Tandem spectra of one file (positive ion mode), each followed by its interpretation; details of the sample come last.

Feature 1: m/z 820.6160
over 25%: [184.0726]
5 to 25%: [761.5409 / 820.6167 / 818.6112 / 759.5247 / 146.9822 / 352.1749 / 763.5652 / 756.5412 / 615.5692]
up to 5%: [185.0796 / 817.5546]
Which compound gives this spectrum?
C48H87NO7P+; most likely C48H86NO7P as [M+H]+. No structure assigned. Class: Glycerophospholipids. (p = 0.75). Retention 672 s.
Peak assignments: 615.5692 = C41H75O3+

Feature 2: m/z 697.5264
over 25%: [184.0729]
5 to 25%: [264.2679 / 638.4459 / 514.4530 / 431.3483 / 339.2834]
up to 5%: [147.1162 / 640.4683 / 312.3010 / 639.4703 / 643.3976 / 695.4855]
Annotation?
C39H74N2O6P+; most likely C39H73N2O6P as [M+H]+. No structure assigned. Class: Sphingolipids. (p = 0.80). Retention 672 s.
Peak assignments: 640.4683 = C36H67NO6P+ loss of C3H7N; 264.2679 = C18H34N+; 147.1162 = C11H15+

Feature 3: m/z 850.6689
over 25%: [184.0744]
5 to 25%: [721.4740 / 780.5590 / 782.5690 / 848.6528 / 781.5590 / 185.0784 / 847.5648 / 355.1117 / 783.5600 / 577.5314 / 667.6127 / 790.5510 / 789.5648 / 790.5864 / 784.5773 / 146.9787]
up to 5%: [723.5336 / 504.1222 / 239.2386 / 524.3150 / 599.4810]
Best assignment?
Composition C50H93NO7P+; not identified further. A better scan would help confirm this. Retention 673 s.

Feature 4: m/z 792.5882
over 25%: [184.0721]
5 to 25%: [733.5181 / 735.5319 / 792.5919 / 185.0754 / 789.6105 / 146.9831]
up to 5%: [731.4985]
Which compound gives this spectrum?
Composition C46H83NO7P+; not identified further. Class: Glycerophospholipids. A better scan would help confirm this. (p = 0.98). Retention 675 s.
Peak assignments: 792.5919 = C46H83NO7P+ precursor; 735.5319 = C43H76O7P+ loss of C3H7N; 733.5181 = C43H74O7P+ loss of C3H9N; 146.9831 = C4H4O4P+

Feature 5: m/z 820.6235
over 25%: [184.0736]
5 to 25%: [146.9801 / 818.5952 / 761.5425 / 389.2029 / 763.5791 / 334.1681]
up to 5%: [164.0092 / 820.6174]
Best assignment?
Likely the lipid PC O-40:6 (C48H86NO7P, [M+H]+). A better scan would help confirm this. (p = 0.80). Retention 675 s.

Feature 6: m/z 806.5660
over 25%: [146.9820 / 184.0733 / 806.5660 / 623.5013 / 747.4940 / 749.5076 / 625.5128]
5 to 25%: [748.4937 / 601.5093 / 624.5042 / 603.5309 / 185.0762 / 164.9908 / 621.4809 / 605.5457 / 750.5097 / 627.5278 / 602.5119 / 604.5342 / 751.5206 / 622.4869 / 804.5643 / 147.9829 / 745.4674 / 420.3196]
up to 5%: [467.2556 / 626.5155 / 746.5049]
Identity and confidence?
Composition C46H81NO8P+; not identified further. Class: Glycerophospholipids. A better scan would help confirm this. (p = 0.93). Retention 676 s.
Peak assignments: 749.5076 = C43H74O8P+ loss of C3H7N; 748.4937 = C42H71NO8P+ loss of C4H10; 747.4940 = C43H72O8P+ loss of C3H9N; 467.2556 = C25H40O6P+

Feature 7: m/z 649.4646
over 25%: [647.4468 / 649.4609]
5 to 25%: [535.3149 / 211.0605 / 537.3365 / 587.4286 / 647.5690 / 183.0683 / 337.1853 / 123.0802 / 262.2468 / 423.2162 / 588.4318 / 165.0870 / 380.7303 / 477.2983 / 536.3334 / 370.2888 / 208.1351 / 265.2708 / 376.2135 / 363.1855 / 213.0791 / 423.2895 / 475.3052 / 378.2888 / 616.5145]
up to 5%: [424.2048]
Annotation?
Best ion formula, uncertain: C38H65O8+. A better scan would help confirm this. Retention 676 s.

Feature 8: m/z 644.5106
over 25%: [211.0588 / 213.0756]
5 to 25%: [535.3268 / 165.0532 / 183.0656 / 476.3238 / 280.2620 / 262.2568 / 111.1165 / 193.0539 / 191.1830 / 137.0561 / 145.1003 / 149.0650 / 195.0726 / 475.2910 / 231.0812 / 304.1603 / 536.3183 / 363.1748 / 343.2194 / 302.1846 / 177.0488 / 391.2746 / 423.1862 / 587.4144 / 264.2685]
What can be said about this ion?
Best ion formula, uncertain: C36H70NO8+. A better scan would help confirm this. Retention 676 s.

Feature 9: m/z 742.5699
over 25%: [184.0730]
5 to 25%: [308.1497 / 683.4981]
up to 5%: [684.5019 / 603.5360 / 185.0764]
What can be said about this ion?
Likely the lipid PC O-34:3 (C42H80NO7P, [M+H]+). (p = 0.75). Retention 677 s.
Peak assignments: 683.4981 = C39H72O7P+ loss of C3H9N; 603.5360 = C39H71O4+

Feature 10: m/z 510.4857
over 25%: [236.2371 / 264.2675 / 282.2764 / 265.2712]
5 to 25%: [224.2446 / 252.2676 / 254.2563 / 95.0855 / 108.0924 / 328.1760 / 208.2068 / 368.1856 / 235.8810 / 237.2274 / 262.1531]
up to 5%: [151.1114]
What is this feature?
A weak lead: Cer 32:1;O2, C32H63NO3, [M+H]+. A better scan would help confirm this. (p = 0.65). Retention 679 s.
Peak assignments: 264.2675 = C18H34N+; 252.2676 = C17H34N+; 236.2371 = C16H30N+; 151.1114 = C10H15O+; 95.0855 = C7H11+

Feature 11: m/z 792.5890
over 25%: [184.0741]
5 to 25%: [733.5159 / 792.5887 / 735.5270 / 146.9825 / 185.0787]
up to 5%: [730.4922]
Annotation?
A weak lead: PC O-38:6, C46H82NO7P, [M+H]+. A better scan would help confirm this. (p = 0.69). Retention 682 s.
Peak assignments: 792.5887 = C46H83NO7P+ precursor; 733.5159 = C43H74O7P+ loss of C3H9N

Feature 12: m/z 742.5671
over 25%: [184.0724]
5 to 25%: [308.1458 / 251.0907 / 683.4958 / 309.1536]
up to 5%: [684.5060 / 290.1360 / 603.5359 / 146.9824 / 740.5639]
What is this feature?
Formula candidates: C40H82NNaO7P+ (score 0.20, explains 80%). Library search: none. Retention 683 s.

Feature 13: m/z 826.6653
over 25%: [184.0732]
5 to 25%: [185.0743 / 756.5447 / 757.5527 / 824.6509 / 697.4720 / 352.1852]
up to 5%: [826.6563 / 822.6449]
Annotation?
Likely the lipid PC O-40:3 (C48H92NO7P, [M+H]+). (p = 0.75). Retention 684 s.

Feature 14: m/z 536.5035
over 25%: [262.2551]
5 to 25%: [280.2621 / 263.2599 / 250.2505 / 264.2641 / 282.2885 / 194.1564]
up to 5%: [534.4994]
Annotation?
Composition C34H66NO3+; not identified further. A better scan would help confirm this. Retention 684 s.

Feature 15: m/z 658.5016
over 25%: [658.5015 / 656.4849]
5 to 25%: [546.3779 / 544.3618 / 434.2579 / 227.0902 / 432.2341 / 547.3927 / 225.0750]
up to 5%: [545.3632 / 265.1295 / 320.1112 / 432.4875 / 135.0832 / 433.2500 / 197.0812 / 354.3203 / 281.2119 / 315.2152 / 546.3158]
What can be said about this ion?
Formula candidates: C40H68NO6+ (score 0.58, explains 62%). Assuming C40H68NO6+: assigned ions: 546.3779 C32H52NO6+, 544.3618 C32H50NO6+, 320.1112 C16H18NO6+, 315.2152 C17H31O5+, 281.2119 C17H29O3+, 227.0902 C11H15O5+, 225.0750 C11H13O5+, 197.0812 C10H13O4+. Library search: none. Retention 686 s.

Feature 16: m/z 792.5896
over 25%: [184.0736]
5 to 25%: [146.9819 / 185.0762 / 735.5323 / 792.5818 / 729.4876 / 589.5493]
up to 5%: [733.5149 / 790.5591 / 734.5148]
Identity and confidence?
Likely the lipid PC O-38:6 (C46H82NO7P, [M+H]+). (p = 0.75). Retention 686 s.
Peak assignments: 792.5818 = C46H83NO7P+ precursor; 735.5323 = C43H76O7P+ loss of C3H7N; 733.5149 = C43H74O7P+ loss of C3H9N

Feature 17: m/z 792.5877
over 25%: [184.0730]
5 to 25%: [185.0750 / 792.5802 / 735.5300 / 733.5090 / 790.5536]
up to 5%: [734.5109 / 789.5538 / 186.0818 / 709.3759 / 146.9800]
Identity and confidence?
A weak lead: PC O-38:6, C46H82NO7P, [M+H]+. A better scan would help confirm this. (p = 0.69). Retention 690 s.
Peak assignments: 792.5802 = C46H83NO7P+ precursor; 735.5300 = C43H76O7P+ loss of C3H7N; 734.5109 = C42H73NO7P+ loss of C4H10

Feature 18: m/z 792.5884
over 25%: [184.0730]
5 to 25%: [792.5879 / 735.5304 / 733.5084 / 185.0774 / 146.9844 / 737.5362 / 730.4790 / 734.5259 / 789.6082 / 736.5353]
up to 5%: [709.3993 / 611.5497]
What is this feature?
A weak lead: PC O-38:6, C46H82NO7P, [M+H]+. A better scan would help confirm this. (p = 0.69). Retention 691 s.
Peak assignments: 792.5879 = C46H83NO7P+ precursor; 735.5304 = C43H76O7P+ loss of C3H7N; 611.5497 = C38H76O3P+; 146.9844 = C4H4O4P+

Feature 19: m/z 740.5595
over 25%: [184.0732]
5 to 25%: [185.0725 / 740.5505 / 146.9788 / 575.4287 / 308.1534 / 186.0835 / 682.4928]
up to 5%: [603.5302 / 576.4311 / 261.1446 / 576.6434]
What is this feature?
A weak lead: PC O-34:4, C42H78NO7P, [M+H]+. (p = 0.58). Retention 697 s.

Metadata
Organism or sample type: Homo sapiens
MS platform: maXis
Preparation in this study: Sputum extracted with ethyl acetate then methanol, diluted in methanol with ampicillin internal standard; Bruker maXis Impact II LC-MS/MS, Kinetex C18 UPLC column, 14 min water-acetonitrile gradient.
Sample metadata: clinical group: cystic fibrosis; extract: ethyl acetate and methanol; method: Bruker maXis Impact II, C18 reversed-phase LC-MS/MS; material: sputum
Data set: Longitudinal CF Sputum Samples
Repository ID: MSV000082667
